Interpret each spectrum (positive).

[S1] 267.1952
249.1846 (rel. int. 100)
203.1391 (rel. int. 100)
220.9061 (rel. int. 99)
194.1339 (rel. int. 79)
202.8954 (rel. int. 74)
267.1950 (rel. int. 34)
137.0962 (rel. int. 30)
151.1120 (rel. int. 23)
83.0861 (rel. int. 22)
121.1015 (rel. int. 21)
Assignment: Composition C16H27O3+; not identified further. A better scan would help confirm this. Much of the strong signal is not assigned to this ion. tR 11.1 min.

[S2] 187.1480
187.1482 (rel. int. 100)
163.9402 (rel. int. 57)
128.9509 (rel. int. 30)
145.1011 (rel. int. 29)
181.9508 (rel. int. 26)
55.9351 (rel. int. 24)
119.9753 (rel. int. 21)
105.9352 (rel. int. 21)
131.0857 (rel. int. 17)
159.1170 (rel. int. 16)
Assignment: Composition C14H19+; not identified further. This ion alone may not settle the call. Much of the strong signal is not assigned to this ion. tR 11.4 min.

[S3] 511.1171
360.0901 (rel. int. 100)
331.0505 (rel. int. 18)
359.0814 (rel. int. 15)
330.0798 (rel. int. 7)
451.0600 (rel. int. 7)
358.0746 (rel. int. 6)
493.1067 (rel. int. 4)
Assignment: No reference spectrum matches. Formula candidates: C25H23N2O8S+ 0.52. The first would be C25H22N2O8S as [M+H]+. Under C25H23N2O8S+: assigned ions: 493.1067 C25H21N2O7S+, 451.0600 C22H15N2O7S+, 360.0901 C18H18NO5S+, 358.0746 C18H16NO5S+, 330.0798 C17H16NO4S+. tR 11.9 min.

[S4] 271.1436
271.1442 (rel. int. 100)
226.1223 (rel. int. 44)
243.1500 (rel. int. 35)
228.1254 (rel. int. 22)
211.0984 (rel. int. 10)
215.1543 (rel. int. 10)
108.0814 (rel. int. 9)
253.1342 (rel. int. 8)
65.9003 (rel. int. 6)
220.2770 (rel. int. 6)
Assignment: Likely formula C16H18N2O2 ([M+H]+, ion C16H19N2O2+). tR 12.8 min.

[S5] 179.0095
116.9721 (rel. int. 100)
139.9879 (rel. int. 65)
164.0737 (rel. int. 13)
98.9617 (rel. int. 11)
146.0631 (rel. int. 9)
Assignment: Likely inorganic or metal-containing ion. Estimated probability 0.80. tR 13.4 min.

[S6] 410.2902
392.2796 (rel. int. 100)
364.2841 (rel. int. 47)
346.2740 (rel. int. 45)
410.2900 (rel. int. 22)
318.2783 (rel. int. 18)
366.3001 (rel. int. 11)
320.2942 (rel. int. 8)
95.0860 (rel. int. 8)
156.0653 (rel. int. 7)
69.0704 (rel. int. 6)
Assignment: Likely formula C23H39NO5 ([M+H]+, ion C23H40NO5+). Estimated probability 0.84. tR 13.8 min.
Ranked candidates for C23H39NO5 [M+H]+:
  CCCCCCCCC=CCCCCCCC(C(=O)O)N1C(=O)CCC1C(=O)O 0.07
  2-amino-2-[(9Z,12Z)-octadeca-9,12-dienoyl]pentanedioic acid, CCCCCC=CCC=CCCCCCCCC(=O)C(N)(CCC(=O)O)C(=O)O 0.07
  not listed 0.86
Assigned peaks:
  69.0704: C5H9+
  95.0860: C7H11+
  156.0653: C7H10NO3+
  346.2740: C22H36NO2+ loss of CH2O2 + H2O
  366.3001: C22H40NO3+ loss of CO2
  392.2796: C23H38NO4+ loss of H2O
  410.2900: C23H40NO5+ (precursor)

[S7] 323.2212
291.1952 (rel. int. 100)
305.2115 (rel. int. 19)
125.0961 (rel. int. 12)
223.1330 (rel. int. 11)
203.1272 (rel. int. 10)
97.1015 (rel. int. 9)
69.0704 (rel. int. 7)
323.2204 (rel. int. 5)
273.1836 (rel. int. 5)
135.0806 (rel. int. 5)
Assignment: A weak lead: FA 18:4;O2 methyl ester, C19H30O4, [M+H]+. Estimated probability 0.67. tR 14.6 min.
Assigned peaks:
  69.0704: C5H9+
  97.1015: C7H13+
  125.0961: C8H13O+
  135.0806: C9H11O+
  223.1330: C13H19O3+
  291.1952: C18H27O3+ loss of CH4O
  305.2115: C19H29O3+ loss of H2O
  323.2204: C19H31O4+ (precursor)

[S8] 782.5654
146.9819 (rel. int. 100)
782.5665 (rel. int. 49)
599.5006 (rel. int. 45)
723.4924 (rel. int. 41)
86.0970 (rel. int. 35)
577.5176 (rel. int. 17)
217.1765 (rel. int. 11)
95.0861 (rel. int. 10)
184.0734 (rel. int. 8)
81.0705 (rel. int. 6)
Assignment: Likely the lipid PC 34:1 (C42H82NO8P, [M+Na]+). Estimated probability 0.77. tR 14.9 min.
Assigned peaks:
  81.0705: C6H9+
  86.0970: C5H12N+
  95.0861: C7H11+
  146.9819: C2H5NaO4P+
  577.5176: C35H70NaO4+
  599.5006: C37H68NaO4+
  782.5665: C42H82NNaO8P+ (precursor)

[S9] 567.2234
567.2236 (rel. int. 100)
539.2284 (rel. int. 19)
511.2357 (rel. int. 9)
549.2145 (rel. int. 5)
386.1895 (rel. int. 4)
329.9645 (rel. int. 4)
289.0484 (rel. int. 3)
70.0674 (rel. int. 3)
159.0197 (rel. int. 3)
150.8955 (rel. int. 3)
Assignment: Tentative composition C32H31N4O6+. Estimated probability 0.72. tR 15.2 min.
Ranked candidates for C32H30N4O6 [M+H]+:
  pterocellin E, COc1cn2c(c(-c3c4n(cc(OC)c3=O)-c3c(ccnc3CC(C)C)C4=O)c1=O)C(=O)c1ccnc(CC(C)C)c1-2 0.30
  not listed 0.70
Assigned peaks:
  386.1895: C26H26O3+•
  511.2357: C30H31N4O4+ loss of C2O2
  539.2284: C31H31N4O5+ loss of CO
  549.2145: C32H29N4O5+ loss of H2O
  567.2236: C32H31N4O6+ (precursor)

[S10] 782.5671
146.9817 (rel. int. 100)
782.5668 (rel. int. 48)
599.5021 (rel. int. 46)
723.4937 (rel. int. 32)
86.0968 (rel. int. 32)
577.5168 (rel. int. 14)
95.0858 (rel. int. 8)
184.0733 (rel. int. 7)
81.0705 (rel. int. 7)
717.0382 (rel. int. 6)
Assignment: Likely the lipid PC 34:1 (C42H82NO8P, [M+Na]+). Estimated probability 0.75. tR 15.3 min.
Assigned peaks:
  81.0705: C6H9+
  86.0968: C5H12N+
  95.0858: C7H11+
  146.9817: C2H5NaO4P+
  577.5168: C35H70NaO4+
  599.5021: C37H68NaO4+
  723.4937: C39H73NaO8P+ loss of C3H9N
  782.5668: C42H82NNaO8P+ (precursor)

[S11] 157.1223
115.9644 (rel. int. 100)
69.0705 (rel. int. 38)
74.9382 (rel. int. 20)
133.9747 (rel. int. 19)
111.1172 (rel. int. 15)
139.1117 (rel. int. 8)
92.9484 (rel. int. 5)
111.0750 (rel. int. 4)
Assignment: Tentative composition C9H17O2+. This spectrum alone may not be enough to confirm it. Much of the strong signal is not assigned to this ion. tR 15.4 min.

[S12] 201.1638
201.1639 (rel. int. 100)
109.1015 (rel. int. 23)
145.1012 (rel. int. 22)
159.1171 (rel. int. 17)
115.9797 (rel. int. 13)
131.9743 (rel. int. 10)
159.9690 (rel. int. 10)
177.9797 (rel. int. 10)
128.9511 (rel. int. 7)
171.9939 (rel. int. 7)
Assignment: Tentative composition C15H21+. tR 15.6 min.

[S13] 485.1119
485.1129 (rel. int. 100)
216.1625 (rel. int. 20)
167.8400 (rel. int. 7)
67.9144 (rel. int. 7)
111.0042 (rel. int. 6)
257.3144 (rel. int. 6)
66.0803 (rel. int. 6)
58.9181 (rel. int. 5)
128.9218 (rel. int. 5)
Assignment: Tentative composition C23H21F3N2NaO3S+. This ion alone may not settle the call. tR 15.9 min.

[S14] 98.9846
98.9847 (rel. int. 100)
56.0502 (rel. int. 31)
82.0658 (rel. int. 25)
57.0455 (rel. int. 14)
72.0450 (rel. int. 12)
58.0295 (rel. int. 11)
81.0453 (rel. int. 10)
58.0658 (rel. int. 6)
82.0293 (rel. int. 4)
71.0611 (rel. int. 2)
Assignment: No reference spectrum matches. No confident formula. tR 15.9 min.

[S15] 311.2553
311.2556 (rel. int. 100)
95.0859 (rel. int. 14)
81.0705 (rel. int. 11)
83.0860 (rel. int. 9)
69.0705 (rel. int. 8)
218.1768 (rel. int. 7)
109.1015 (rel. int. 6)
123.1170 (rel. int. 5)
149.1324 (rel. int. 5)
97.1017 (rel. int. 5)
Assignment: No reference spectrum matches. No confident formula. By mass alone: 109.1015 C8H13+, 97.1017 C7H13+, 95.0859 C7H11+, 83.0860 C6H11+, 81.0705 C6H9+, 69.0705 C5H9+. tR 16.3 min.

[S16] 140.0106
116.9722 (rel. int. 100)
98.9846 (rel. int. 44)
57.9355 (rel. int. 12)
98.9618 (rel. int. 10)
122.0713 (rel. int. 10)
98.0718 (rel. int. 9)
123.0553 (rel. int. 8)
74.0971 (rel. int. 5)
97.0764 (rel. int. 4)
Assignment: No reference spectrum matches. No confident formula. tR 16.3 min.

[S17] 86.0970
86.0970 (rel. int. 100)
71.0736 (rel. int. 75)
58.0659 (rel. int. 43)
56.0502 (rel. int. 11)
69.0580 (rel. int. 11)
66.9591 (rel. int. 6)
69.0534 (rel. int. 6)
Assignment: Likely formula C5H11N ([M+H]+, ion C5H12N+). Estimated probability 0.88. tR 16.4 min.
Assigned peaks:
  56.0502: C3H6N+ loss of C2H6
  58.0659: C3H8N+ loss of C2H4
  86.0970: C5H12N+ (precursor)

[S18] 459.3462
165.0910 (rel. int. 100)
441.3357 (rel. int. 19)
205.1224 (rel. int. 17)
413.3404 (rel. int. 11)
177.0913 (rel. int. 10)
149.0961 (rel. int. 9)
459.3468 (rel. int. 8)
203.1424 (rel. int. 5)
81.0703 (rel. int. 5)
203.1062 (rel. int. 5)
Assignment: Likely formula C29H46O4 ([M+H]+, ion C29H47O4+). Class: Prenol lipids. Estimated probability 0.70. tR 16.7 min.
Ranked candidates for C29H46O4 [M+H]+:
  CC(=CCCC(C)CCCC(C)CCCC1(C)CCc2c(C)c(O)c(C)c(C)c2O1)C(=O)O (in silico) 0.14
  Cc1c(C)c2c(c(C=O)c1O)CCC(C)(C(=O)CCC(C)CCCC(C)CCCC(C)C)O2 0.10
  not listed 0.76
Assigned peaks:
  81.0703: C6H9+
  149.0961: C10H13O+
  165.0910: C10H13O2+
  177.0913: C11H13O2+
  205.1224: C13H17O2+
  459.3468: C29H47O4+ (precursor)

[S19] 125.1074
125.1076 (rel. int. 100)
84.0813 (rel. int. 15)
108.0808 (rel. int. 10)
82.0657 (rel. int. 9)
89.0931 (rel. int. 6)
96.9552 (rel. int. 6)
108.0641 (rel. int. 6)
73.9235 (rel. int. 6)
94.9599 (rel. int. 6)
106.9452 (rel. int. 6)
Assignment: Composition C7H13N2+; not identified further. tR 16.8 min.

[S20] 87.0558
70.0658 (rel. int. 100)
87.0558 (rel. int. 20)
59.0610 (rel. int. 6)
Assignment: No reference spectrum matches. No confident formula. By mass alone: 59.0610 C2H7N2+. tR 17.1 min.

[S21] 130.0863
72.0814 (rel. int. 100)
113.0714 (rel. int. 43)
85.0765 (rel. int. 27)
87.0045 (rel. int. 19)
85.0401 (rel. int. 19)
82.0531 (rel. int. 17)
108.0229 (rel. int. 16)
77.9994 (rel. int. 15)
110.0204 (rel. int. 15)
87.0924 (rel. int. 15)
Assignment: Likely formula C6H11NO2 ([M+H]+, ion C6H12NO2+). Much of the strong signal is not assigned to this ion. tR 17.6 min.

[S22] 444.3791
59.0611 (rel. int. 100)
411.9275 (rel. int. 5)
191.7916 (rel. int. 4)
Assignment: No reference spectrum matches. Formula candidates: C24H50N3O4+ 0.30. By mass alone: 59.0611 C2H7N2+. tR 17.8 min.

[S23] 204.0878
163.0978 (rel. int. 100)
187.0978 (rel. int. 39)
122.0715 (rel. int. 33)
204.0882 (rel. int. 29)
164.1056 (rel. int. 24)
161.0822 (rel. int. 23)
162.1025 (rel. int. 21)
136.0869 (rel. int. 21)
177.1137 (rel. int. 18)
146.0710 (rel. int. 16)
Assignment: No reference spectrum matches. No confident formula. Neutral losses: HNCO to 161.0822. By mass alone: 136.0869 C7H10N3+, 122.0715 C6H8N3+. tR 18.5 min.

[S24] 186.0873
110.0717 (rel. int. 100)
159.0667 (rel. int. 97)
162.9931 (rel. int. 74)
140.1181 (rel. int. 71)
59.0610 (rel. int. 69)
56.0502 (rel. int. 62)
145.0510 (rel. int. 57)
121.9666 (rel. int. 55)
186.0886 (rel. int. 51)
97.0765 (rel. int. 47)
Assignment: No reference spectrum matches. No confident formula. By mass alone: 110.0717 C5H8N3+, 97.0765 C5H9N2+, 59.0610 C2H7N2+, 56.0502 C3H6N+. tR 19.2 min.

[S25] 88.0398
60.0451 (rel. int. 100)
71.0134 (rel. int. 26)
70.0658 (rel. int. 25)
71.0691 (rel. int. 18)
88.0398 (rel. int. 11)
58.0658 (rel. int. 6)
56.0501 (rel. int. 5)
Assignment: Likely formula C3H5NO2 ([M+H]+, ion C3H6NO2+). Estimated probability 0.84. tR 19.3 min.
Ranked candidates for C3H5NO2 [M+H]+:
  Dehydroalanine, C=C(N)C(=O)O 0.13
  2-Oxazolidinone, O=C1NCCO1 0.13
  Pyruvamide, CC(=O)C(N)=O 0.12
  2-iminiopropanoate, CC(=N)C(=O)O 0.06
  3-hydroxy-3-methylaziridin-2-one, CC1(O)NC1=O 0.03
  not listed 0.53
Assigned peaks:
  60.0451: C2H6NO+ loss of CO
  71.0134: C3H3O2+ loss of NH3
  88.0398: C3H6NO2+ (precursor)

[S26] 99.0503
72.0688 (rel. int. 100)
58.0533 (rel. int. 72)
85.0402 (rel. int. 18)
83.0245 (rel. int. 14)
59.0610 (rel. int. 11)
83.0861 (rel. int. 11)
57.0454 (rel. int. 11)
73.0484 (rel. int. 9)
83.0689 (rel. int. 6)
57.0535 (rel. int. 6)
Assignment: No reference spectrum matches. No confident formula. tR 19.3 min.

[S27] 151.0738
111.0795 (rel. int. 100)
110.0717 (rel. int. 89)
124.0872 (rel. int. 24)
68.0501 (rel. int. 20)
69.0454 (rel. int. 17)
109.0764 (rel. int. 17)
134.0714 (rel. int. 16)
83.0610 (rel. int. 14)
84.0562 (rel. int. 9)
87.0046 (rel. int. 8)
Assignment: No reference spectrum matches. No confident formula. By mass alone: 134.0714 C7H8N3+, 110.0717 C5H8N3+, 109.0764 C6H9N2+, 83.0610 C4H7N2+. tR 19.4 min.

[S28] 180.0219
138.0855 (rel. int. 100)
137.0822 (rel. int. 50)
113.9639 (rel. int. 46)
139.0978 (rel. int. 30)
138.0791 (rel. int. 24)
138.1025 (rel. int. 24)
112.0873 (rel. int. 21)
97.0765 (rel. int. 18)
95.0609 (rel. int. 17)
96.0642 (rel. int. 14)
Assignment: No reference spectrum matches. No confident formula. tR 20.3 min.

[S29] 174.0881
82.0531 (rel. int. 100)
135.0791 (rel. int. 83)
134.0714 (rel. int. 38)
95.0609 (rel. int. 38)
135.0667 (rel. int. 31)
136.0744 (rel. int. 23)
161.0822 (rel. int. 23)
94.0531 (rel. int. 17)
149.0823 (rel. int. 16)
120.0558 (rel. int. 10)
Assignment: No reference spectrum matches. No confident formula. By mass alone: 134.0714 C7H8N3+, 95.0609 C5H7N2+. tR 20.7 min.

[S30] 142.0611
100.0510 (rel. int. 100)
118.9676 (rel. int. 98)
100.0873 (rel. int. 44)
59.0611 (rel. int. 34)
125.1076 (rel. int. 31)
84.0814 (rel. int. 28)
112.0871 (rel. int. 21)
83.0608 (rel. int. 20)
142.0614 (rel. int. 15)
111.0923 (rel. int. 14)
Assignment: Likely formula C5H7N3O2 ([M+H]+, ion C5H8N3O2+). tR 21.3 min.

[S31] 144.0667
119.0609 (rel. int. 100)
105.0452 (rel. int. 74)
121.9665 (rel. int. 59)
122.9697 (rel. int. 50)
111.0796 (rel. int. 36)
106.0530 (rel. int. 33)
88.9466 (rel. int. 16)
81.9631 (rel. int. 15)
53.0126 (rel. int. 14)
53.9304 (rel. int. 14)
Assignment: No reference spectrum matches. No confident formula. By mass alone: 105.0452 C6H5N2+. tR 21.4 min.

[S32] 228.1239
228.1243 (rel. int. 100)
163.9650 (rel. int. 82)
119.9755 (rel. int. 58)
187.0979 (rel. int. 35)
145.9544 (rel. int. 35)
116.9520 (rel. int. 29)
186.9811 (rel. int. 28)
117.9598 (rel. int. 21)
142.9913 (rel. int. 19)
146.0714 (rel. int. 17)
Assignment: Tentative composition C12H14N5+. This ion alone may not settle the call. tR 21.9 min.

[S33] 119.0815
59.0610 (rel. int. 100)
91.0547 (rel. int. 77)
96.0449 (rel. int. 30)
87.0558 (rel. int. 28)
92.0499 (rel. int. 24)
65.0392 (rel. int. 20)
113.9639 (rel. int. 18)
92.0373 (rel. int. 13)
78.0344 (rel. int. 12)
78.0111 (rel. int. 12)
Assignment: Tentative composition C4H11N2O2+. tR 22.9 min.

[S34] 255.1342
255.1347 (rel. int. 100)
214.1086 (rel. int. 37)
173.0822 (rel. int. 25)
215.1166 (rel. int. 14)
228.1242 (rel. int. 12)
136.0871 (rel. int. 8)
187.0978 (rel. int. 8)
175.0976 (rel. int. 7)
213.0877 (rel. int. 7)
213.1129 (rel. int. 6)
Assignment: Tentative composition C13H15N6+. This ion alone may not settle the call. Estimated probability 0.70. tR 23.1 min.
Assigned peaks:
  136.0871: C7H10N3+
  173.0822: C9H9N4+ loss of C4H6N2
  175.0976: C9H11N4+ loss of C4H4N2
  187.0978: C10H11N4+ loss of C3H4N2
  214.1086: C11H12N5+ loss of C2H3N
  215.1166: C11H13N5+•
  228.1242: C12H14N5+ loss of HCN
  255.1347: C13H15N6+ (precursor)

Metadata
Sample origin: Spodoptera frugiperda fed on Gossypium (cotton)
Acquired on: Q Exactive
Preparation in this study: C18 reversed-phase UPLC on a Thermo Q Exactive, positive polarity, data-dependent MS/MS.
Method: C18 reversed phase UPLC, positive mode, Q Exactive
Material: larval faeces
Title: Massive Cotton pos gutcontent faeces
